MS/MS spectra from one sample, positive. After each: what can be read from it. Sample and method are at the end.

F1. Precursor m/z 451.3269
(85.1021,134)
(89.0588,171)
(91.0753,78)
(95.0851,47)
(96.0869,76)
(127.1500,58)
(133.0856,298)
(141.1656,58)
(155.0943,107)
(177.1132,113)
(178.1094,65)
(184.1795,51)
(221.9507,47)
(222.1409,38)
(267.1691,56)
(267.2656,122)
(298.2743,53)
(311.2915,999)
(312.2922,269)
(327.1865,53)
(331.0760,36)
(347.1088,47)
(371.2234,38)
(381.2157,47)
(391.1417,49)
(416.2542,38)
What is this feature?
By mass alone: 91.0753 C4H11O2+, 89.0588 C4H9O2+. Possible markers: 89.0588 (polyethylene glycol unit). No confident formula. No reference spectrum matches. Eluted at 8.0 min.

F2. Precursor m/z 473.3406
(87.0455,31)
(89.0585,186)
(90.0619,22)
(95.0833,47)
(97.0988,31)
(98.9837,22)
(131.0673,21)
(133.0837,242)
(155.0990,32)
(156.1010,20)
(171.1366,93) "C10H19O2+"
(172.1121,29)
(172.1408,40)
(177.1122,148)
(199.1673,57)
(221.1376,27)
(222.1414,35)
(227.1958,35)
(267.2720,30)
(311.2940,999) "C20H39O2+"
(312.3010,119)
(313.2939,47)
(470.3303,22)
(471.3240,36)
Annotation?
[M+Na]+ of C31H46O2; a weak lead is Phylloquinone, CC(=CCC1=C(C)C(=O)c2ccccc2C1=O)CCCC(C)CCCC(C)CCCC(C)C or something close to it. A better scan would help confirm this. Estimated probability 0.54. Eluted at 7.9 min.
Candidates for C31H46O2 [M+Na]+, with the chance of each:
- Phylloquinone, CC(=CCC1=C(C)C(=O)c2ccccc2C1=O)CCCC(C)CCCC(C)CCCC(C)C: 0.54
- not listed: 0.46

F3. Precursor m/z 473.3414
(83.0868,38)
(87.0444,40)
(89.0600,315)
(97.0971,56)
(98.9851,78)
(109.0938,38)
(111.1176,37)
(113.0586,38)
(133.0838,228)
(146.0946,49)
(155.0995,95)
(171.1355,212)
(172.1403,58)
(175.0974,81)
(177.1153,125)
(199.1261,48)
(199.1672,111)
(227.1996,239) "C14H27O2+"
(289.1488,37)
(294.8521,40)
(309.1934,34)
(311.2945,999) "C20H39O2+"
(312.2951,262)
(313.3099,49) "C20H41O2+"
(314.2978,38)
(397.2460,34)
(470.3477,120)
(471.3228,170)
Annotation?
Likely Phylloquinone, CC(=CCC1=C(C)C(=O)c2ccccc2C1=O)CCCC(C)CCCC(C)CCCC(C)C or a close isomer (C31H46O2, [M+Na]+). A better scan would help confirm this. Estimated probability 0.71. Eluted at 7.9 min.
Candidates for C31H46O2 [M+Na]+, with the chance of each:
- Phylloquinone, CC(=CCC1=C(C)C(=O)c2ccccc2C1=O)CCCC(C)CCCC(C)CCCC(C)C: 0.37
- Cc1c2c(c3ccccc3c1O)OC(C)(CCCC(C)CCCC(C)CCCC(C)C)C=C2: 0.03
- not listed: 0.60

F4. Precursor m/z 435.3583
(98.9834,999) "H4O4P+"
(100.9852,50)
(117.0010,40)
(167.0530,81)
(178.0960,43)
(180.9786,47)
(196.9739,69)
(210.9919,32)
(267.0857,49)
(267.1679,97)
(281.1157,54)
(283.2417,72)
(315.2991,41)
(318.8953,49)
(391.3164,40)
(401.2993,56)
(402.2629,45)
(433.3022,124)
Best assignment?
[M+H]+ of C24H51O4P; a weak lead is Tris(2-ethylhexyl)phosphate, CCCCC(CC)COP(=O)(OCC(CC)CCCC)OCC(CC)CCCC or something close to it. Class: Organic phosphoric acids and derivatives. A better scan would help confirm this. Estimated probability 0.59. Eluted at 8.1 min.
Candidates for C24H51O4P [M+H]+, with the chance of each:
- Tris(2-ethylhexyl)phosphate, CCCCC(CC)COP(=O)(OCC(CC)CCCC)OCC(CC)CCCC: 0.35
- didodecyl hydrogen phosphate, CCCCCCCCCCCCOP(=O)(O)OCCCCCCCCCCCC: 0.06
- tetracosyl dihydrogen phosphate, CCCCCCCCCCCCCCCCCCCCCCCCOP(=O)(O)O: 0.03
- trioctyl phosphate, CCCCCCCCOP(=O)(OCCCCCCCC)OCCCCCCCC: 0.03
- not listed: 0.53

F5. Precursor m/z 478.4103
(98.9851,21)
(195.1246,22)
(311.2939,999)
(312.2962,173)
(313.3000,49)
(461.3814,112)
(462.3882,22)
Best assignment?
Composition C26H56NO6+; not identified further. Much of the strong signal is not assigned to this ion. Eluted at 8.2 min.

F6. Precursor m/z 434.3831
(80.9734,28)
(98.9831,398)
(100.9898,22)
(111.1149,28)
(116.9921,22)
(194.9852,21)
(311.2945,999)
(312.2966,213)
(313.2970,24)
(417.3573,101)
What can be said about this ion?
Composition C24H52NO5+; not identified further. Much of the strong signal is not assigned to this ion. Eluted at 8.2 min.

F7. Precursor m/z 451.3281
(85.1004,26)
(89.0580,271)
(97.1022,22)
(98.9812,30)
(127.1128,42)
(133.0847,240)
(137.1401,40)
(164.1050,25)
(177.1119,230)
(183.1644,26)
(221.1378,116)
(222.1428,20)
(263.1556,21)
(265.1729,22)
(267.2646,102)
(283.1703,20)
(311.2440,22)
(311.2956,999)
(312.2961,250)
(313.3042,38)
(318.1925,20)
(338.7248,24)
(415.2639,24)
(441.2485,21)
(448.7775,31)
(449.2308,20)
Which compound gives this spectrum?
Tentative formulas, best first: C23H47O8+ 0.13. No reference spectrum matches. Eluted at 8.0 min.

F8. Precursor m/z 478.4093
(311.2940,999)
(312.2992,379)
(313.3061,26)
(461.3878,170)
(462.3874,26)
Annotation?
Composition C26H56NO6+; not identified further. Much of the strong signal is not assigned to this ion. Eluted at 8.2 min.

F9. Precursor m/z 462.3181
(83.0835,51)
(85.0997,78)
(89.0561,74)
(97.1003,52) "C7H13+"
(110.1034,40)
(111.1143,47)
(123.1144,82)
(133.0839,72)
(135.1124,35)
(151.0977,40)
(165.1616,87)
(166.0852,39)
(171.1416,110)
(177.1093,115)
(193.0673,42)
(227.2012,43) "C14H27O2+"
(267.2680,196) "C18H35O+"
(301.1801,48) "C19H25O3+"
(311.2946,999) "C20H39O2+"
(311.7183,35)
(312.2960,247)
(323.1654,38)
(329.1915,77)
(374.7169,50)
(415.2195,39)
(445.2771,42)
(460.2778,43)
(460.7870,39)
What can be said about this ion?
Tentative composition C27H44NO5+. A better scan would help confirm this. Estimated probability 0.80. Eluted at 7.9 min.
Candidates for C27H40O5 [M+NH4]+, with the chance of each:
- Nummularogenin, CC1CCC2(OC1)OC1CC3C4CCC5CC(O)C(=O)CC5(C)C4CC(=O)C3(C)C1C2C: 0.07
- CC1CCC2(OC1)OC1CC3C4CCC5CC(O)CCC5(C)C4C(=O)C(=O)C3(C)C1C2C: 0.06
- Kammogenin, CC1CCC2(OC1)OC1CC3C4CC=C5CC(O)C(O)CC5(C)C4CC(=O)C3(C)C1C2C: 0.05
- CC1COC2(OC3CC4C5CCC6CC(O)CCC6(C)C5CC(=O)C4(C)C3C2C)C(=O)C1: 0.03
- not listed: 0.79

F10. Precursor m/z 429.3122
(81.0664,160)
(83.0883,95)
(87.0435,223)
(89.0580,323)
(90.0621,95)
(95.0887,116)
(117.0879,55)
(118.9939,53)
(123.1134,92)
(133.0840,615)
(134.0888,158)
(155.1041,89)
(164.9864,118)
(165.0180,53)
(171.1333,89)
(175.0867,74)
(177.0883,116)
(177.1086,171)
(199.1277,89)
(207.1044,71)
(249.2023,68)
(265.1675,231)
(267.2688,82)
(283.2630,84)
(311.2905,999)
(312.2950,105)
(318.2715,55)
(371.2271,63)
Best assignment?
Tentative composition C26H41N2O3+. A better scan would help confirm this. Much of the strong signal is not assigned to this ion. Eluted at 8.0 min.

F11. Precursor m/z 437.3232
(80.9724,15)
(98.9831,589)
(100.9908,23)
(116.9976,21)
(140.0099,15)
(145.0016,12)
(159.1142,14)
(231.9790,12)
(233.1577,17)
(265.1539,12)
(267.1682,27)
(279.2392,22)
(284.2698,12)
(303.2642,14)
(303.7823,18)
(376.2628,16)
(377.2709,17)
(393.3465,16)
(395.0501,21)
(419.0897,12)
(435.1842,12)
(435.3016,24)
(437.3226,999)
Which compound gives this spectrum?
Tentative composition C24H46NaO5+. Another ion of the same compound would help confirm this. Estimated probability 0.65. Eluted at 7.8 min.

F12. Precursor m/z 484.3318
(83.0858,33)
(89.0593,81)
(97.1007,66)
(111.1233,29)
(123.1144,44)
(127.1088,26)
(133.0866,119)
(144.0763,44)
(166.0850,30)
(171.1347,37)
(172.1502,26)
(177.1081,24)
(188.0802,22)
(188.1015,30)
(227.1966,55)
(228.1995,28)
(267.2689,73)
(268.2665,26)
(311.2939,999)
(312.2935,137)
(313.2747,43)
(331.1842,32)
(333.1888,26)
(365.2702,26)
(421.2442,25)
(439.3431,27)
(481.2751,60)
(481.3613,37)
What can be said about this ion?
By mass alone: 133.0866 C6H13O3+, 97.1007 C7H13+, 89.0593 C4H9O2+. No confident formula. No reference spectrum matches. Eluted at 7.9 min.

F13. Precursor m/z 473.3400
(80.0530,28)
(85.1018,23)
(89.0588,176)
(98.9848,34)
(109.0987,50)
(117.0896,30)
(133.0855,155)
(134.0944,22)
(135.0887,27)
(146.0949,23)
(173.1524,38)
(175.0979,22)
(177.1092,140)
(221.1391,60)
(227.1968,42)
(265.1646,23)
(267.2646,25)
(268.2725,23)
(283.1713,25)
(283.2706,23)
(311.2933,999) "C20H39O2+"
(312.2962,269)
(397.2440,30)
(471.3279,64)
Best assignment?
[M+Na]+ of C31H46O2; a weak lead is Phylloquinone, CC(=CCC1=C(C)C(=O)c2ccccc2C1=O)CCCC(C)CCCC(C)CCCC(C)C or something close to it. A better scan would help confirm this. Estimated probability 0.51. Eluted at 7.9 min.
Candidates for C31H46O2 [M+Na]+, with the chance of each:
- Phylloquinone, CC(=CCC1=C(C)C(=O)c2ccccc2C1=O)CCCC(C)CCCC(C)CCCC(C)C: 0.51
- not listed: 0.49

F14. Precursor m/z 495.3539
(87.0441,75) "C4H7O2+"
(89.0586,212)
(133.0848,312)
(155.1000,51)
(171.1372,131) "C10H19O2+"
(175.0936,42)
(177.1100,186)
(199.1721,20)
(221.1367,33)
(227.1971,102)
(228.2063,23)
(265.1614,35)
(267.1712,27)
(267.2658,30)
(268.2708,26)
(309.1870,23)
(311.2929,999) "C20H39O2+"
(312.2419,20)
(312.2983,204)
(397.2405,25)
Identity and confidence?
Tentative composition C24H52N2O6P+. A better scan would help confirm this. Estimated probability 0.74. Eluted at 7.9 min.

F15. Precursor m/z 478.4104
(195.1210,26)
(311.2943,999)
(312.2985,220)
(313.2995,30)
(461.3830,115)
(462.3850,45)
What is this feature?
Composition C26H56NO6+; not identified further. Much of the strong signal is not assigned to this ion. Eluted at 8.2 min.

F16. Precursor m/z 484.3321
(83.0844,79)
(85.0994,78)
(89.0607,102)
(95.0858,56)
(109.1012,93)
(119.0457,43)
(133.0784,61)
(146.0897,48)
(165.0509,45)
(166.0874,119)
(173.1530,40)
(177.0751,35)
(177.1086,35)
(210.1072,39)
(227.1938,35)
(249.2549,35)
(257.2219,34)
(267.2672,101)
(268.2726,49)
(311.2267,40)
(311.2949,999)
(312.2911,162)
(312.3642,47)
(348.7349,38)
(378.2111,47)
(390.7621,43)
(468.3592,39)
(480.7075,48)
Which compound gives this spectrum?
By mass alone: 109.1012 C8H13+, 95.0858 C7H11+, 83.0844 C6H11+. No confident formula. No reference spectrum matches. Eluted at 7.9 min.

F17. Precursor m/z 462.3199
(89.0570,286)
(95.0853,152) "C7H11+"
(97.0966,85)
(99.1040,81)
(134.0932,131)
(145.1013,81) "C11H13+"
(151.1202,152)
(159.1147,102)
(171.1374,88) "C10H19O2+"
(228.2014,117)
(239.1704,106)
(254.1393,106) "C13H20NO4+"
(267.2693,413) "C18H35O+"
(283.2624,554) "C18H35O2+"
(284.2719,141)
(298.2903,81)
(304.3095,131)
(306.2844,81)
(311.2942,999) "C20H39O2+"
(312.2957,487)
(323.2962,141)
(327.2077,106)
(377.2149,81)
(391.1709,92)
(395.2245,138)
(411.2307,99)
(445.3632,102)
(452.9631,109)
What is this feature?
Tentative composition C27H44NO5+. Estimated probability 0.74. Eluted at 8.0 min.
Candidates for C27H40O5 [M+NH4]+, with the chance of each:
- Kammogenin, CC1CCC2(OC1)OC1CC3C4CC=C5CC(O)C(O)CC5(C)C4CC(=O)C3(C)C1C2C: 0.18
- CC1CCC2(OC1)OC1CC3C4CCC5CC(O)CCC5(C)C4C(=O)C(=O)C3(C)C1C2C: 0.10
- CC1COC2(OC3CC4C5CCC6CC(O)CCC6(C)C5CC(=O)C4(C)C3C2C)C(=O)C1: 0.08
- Nummularogenin, CC1CCC2(OC1)OC1CC3C4CCC5CC(O)C(=O)CC5(C)C4CC(=O)C3(C)C1C2C: 0.06
- CC1CCC2(OC1)OC1CC3C4CCC5=CC(O)C(O)CC5(C)C4CC(=O)C3(C)C1C2C: 0.03
- not listed: 0.55

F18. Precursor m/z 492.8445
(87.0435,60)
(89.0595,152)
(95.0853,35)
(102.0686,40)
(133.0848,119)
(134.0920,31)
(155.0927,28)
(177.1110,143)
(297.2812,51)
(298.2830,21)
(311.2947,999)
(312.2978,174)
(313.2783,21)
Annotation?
By mass alone: 89.0595 C4H9O2+, 87.0435 C4H7O2+. Possible markers: 89.0595 (polyethylene glycol unit). No confident formula. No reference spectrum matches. Eluted at 7.9 min.

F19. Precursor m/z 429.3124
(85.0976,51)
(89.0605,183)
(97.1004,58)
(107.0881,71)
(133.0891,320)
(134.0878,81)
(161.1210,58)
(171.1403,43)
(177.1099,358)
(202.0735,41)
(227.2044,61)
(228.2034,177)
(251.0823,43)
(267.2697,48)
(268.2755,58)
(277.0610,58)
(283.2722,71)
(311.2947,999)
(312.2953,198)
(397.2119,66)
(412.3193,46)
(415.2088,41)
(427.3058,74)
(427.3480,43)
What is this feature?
Tentative composition C26H41N2O3+. A better scan would help confirm this. Eluted at 8.0 min.

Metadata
Organism: Homo sapiens
Acquired on: maXis impact HD
Extract: 90% ethanol-water
Material: stool (fecal swab)
Method: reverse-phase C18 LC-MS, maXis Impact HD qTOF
Dataset: American Gut Phase 1 - Metabolomics
Tags: human, stool, fecal, metabolome
Accession: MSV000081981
